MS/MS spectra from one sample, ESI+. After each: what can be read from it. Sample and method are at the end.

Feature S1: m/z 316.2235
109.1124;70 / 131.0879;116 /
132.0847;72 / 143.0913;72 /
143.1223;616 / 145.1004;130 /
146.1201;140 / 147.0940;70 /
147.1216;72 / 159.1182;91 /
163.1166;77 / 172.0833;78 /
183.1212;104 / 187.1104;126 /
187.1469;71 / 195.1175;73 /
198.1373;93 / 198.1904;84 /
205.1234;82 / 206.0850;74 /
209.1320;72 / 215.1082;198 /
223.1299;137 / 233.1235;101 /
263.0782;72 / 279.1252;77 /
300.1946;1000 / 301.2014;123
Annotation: Best ion formula, uncertain: C15H30N3O4+. The call may need more than this one scan. Eluted at 203 s.

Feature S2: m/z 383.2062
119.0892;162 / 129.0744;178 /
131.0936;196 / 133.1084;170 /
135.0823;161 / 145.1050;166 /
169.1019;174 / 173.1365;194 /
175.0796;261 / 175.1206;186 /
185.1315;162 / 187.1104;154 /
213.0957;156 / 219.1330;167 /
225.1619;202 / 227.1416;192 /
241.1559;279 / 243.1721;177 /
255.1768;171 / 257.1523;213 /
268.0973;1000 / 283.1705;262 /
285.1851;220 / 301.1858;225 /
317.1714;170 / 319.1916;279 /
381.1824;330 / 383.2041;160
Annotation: Best ion formula, uncertain: C20H31O7+. Another ion of the same compound would help confirm this. Eluted at 207 s.

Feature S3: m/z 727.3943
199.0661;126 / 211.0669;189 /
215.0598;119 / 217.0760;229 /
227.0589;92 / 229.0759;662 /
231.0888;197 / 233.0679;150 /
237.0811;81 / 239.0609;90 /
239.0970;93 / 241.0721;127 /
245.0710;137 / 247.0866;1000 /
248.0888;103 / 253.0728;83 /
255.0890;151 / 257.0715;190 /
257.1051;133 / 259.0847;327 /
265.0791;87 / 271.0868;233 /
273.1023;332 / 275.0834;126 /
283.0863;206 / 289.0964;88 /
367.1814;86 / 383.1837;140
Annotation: Ranked ion formulas (unconfirmed): C44H59N2O3S2+, score 0.21. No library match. Eluted at 317 s.

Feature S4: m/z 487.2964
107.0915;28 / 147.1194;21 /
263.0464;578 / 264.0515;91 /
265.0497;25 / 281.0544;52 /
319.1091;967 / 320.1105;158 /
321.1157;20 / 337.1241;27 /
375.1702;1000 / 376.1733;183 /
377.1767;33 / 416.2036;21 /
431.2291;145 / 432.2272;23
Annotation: Best ion formula, uncertain: C29H44O4P+. A better scan would help confirm this. Eluted at 404 s.
Fragment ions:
  263.0464 C13H12O4P+
  319.1091 C17H20O4P+

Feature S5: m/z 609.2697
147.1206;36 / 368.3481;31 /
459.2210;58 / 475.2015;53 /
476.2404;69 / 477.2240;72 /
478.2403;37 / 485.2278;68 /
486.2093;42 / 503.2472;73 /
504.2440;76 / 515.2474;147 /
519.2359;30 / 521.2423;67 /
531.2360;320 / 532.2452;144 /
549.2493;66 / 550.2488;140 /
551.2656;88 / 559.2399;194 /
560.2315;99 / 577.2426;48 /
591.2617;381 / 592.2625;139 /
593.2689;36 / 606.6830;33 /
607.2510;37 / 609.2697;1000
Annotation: Best ion formula, uncertain: C35H37N4O6+. Likely class: Tetrapyrroles and derivatives. Eluted at 446 s.
Fragment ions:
  476.2404 C33H32O3+•
  477.2240 C34H27N3+•
  478.2403 C32H32NO3+
  485.2278 C33H29N2O2+
  486.2093 C33H28NO3+
  521.2423 C28H33N4O6+ loss of C7H4
  531.2360 C30H33N3O6+•
  532.2452 C30H34N3O6+ loss of C5H3N
  549.2493 C33H33N4O4+ loss of C2H4O2
  550.2488 C34H34N2O5+•
  551.2656 C33H35N4O4+ loss of C2H2O2
  559.2399 C34H31N4O4+ loss of CH6O2
  591.2617 C35H35N4O5+ loss of H2O
  609.2697 C35H37N4O6+ precursor

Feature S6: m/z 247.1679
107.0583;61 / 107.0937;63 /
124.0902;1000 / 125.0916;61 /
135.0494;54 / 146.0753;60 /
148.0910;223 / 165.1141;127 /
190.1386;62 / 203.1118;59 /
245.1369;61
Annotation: Best ion formula, uncertain: C12H19N6+. The call may need more than this one scan. Some main peaks are unassigned, so the spectrum may be mixed. Eluted at 568 s.

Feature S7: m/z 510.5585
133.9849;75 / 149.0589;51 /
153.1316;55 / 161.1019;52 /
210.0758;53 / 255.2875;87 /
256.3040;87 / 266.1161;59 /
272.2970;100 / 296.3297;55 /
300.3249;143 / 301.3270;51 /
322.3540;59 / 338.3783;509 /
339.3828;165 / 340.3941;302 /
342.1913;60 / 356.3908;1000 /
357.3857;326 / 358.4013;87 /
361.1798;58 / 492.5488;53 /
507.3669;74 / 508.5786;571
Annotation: Best ion formula, uncertain: C34H72NO+. A better scan would help confirm this. Eluted at 697 s.
Fragment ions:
  272.2970 C17H38NO+
  338.3783 C23H48N+
  340.3941 C23H50N+
  356.3908 C23H50NO+

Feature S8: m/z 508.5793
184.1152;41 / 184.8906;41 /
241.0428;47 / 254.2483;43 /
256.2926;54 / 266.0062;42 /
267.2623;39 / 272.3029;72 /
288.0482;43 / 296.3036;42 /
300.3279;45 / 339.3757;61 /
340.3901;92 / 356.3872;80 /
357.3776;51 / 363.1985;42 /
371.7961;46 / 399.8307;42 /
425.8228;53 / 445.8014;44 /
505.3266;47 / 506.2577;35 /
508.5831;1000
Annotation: Best ion formula, uncertain: C35H74N+. A better scan would help confirm this. Eluted at 728 s.

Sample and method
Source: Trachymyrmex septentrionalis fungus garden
MS platform: maXis
Time: day 0
Treatment: untreated (dry)
Material: fungus garden
Extract: dichloromethane:methanol 2:1
Dataset: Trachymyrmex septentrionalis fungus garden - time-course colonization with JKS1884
